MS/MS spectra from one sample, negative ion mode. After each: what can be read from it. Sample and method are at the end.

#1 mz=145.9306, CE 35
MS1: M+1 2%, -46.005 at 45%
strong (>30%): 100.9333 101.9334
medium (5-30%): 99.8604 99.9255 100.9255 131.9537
Reads as inorganic or metal-containing ion. Estimated probability 0.80. tR 363 s.

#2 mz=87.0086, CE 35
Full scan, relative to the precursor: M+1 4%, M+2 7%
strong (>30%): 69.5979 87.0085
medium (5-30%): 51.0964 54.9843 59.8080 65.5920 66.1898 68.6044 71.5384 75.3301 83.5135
Composition C3H3O3-; not identified further. May be an in-source fragment. Some main peaks are unassigned, so the spectrum may be mixed. tR 364 s.

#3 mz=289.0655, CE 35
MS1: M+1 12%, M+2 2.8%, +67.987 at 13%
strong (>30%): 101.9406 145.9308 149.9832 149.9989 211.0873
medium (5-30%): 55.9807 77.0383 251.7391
Ion formula probably C14H13N2O3S-. This scan alone may not settle the call. Some main peaks are unassigned, so the spectrum may be mixed. tR 367 s.

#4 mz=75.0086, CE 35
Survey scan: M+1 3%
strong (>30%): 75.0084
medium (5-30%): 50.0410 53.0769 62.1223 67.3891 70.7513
Composition C2H3O3-; not identified further. This scan alone may not settle the call. tR 364 s.

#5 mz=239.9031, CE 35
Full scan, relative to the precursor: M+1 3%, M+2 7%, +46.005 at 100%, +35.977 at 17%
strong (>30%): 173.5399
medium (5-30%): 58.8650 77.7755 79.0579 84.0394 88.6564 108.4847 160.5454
Likely iron adduct ion: FeC3H4O7S-. This scan alone may not settle the call. Estimated probability 0.78. tR 365 s.

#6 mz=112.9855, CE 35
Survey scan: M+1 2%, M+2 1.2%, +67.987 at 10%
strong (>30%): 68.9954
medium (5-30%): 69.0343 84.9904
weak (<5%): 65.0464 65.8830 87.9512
[M-H]- of C2HF3O2, probably Trifluoroacetic acid, O=C(O)C(F)(F)F. Likely class: Carboxylic acids and derivatives. Estimated probability 0.81. tR 363 s.
Possible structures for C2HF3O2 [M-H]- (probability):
Trifluoroacetic acid, O=C(O)C(F)(F)F: 0.81
other: 0.19
Peak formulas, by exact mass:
84.9904 = CF3O- loss of CO
68.9954 = CF3- loss of CO2

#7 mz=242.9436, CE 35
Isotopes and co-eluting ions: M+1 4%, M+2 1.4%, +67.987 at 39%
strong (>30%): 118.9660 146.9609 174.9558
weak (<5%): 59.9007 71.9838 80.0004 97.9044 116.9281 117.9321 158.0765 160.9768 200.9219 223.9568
Reads as inorganic or metal-containing ion. This scan alone may not settle the call. Estimated probability 0.78. tR 365 s.

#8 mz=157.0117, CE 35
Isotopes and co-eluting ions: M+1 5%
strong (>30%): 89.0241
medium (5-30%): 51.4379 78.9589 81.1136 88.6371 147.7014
Ion formula probably C4H6NaO5-. This ion alone may not settle the call. Estimated probability 0.90. tR 366 s.
Peak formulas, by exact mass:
89.0241 = C3H5O3- loss of CHNaO2

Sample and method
Organism: Homo sapiens
Mass spectrometer: Thermo Fusion Tribrid Orbitrap
Study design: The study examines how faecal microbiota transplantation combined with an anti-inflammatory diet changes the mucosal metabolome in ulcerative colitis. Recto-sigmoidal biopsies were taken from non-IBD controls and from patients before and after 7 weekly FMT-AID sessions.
Treatment: none (non-IBD control)
Clinical group: non-IBD control
Material: colon biopsy
Sample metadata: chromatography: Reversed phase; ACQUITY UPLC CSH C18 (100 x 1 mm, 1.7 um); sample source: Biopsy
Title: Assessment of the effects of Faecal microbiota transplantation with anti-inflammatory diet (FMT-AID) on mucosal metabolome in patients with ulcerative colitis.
